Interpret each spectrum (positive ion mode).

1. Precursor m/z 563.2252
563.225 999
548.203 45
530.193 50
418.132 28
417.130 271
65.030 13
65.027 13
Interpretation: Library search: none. No formula scored well. Elutes at 5.1 min.

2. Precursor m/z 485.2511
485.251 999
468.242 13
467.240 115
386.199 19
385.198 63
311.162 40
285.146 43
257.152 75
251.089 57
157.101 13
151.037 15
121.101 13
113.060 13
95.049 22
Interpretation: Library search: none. No formula scored well. Small ions: 157.101 C12H13+, 113.060 C6H9O2+, 95.049 C6H7O+. Elutes at 5.1 min.

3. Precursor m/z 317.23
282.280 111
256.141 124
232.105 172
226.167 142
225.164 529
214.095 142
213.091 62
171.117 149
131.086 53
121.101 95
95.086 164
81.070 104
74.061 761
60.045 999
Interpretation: Tentative composition C20H30NO2+. The selected precursor is its M+1 isotope peak. Elutes at 5.2 min.

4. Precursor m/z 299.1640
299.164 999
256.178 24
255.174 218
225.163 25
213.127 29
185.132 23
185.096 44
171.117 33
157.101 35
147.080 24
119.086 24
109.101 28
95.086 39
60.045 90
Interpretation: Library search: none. No formula scored well. Small ions: 171.117 C13H15+, 157.101 C12H13+, 119.086 C9H11+, 109.101 C8H13+, 95.086 C7H11+, 60.045 C2H6NO+. Elutes at 5.2 min.

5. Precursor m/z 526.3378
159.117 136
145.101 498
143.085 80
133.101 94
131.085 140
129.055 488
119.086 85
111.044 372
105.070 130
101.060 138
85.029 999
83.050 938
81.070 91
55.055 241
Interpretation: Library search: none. No formula scored well. Small ions: 159.117 C12H15+, 145.101 C11H13+, 131.085 C10H11+, 111.044 C6H7O2+, 101.060 C5H9O2+, 85.029 C4H5O2+, 83.050 C5H7O+, 55.055 C4H7+. Elutes at 5.3 min.

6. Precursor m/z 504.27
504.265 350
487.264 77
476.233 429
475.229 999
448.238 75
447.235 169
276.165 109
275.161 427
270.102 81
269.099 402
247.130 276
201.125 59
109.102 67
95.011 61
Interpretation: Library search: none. No formula scored well. Small ions: 109.102 C8H13+. Elutes at 5.3 min.

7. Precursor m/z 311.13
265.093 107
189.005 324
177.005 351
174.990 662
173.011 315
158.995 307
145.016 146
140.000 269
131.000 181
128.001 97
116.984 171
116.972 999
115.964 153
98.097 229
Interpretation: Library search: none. No formula scored well. Small ions: 98.097 C6H12N+. Elutes at 5.3 min.

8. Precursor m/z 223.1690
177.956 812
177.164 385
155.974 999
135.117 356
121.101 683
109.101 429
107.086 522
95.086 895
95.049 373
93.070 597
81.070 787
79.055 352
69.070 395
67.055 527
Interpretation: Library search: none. No formula scored well. Small ions: 109.101 C8H13+, 107.086 C8H11+, 95.086 C7H11+, 95.049 C6H7O+, 93.070 C7H9+, 81.070 C6H9+, 69.070 C5H9+, 67.055 C5H7+. Elutes at 5.4 min.

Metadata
Sample origin: Euphorbiaceae
Mass spectrometer: Q-Exactive Plus
Preparation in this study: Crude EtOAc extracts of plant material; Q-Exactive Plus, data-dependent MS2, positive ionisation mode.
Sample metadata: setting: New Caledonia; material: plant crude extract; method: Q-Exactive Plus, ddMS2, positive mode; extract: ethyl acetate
Data set: New Caledonian Euphorbiaceae part1
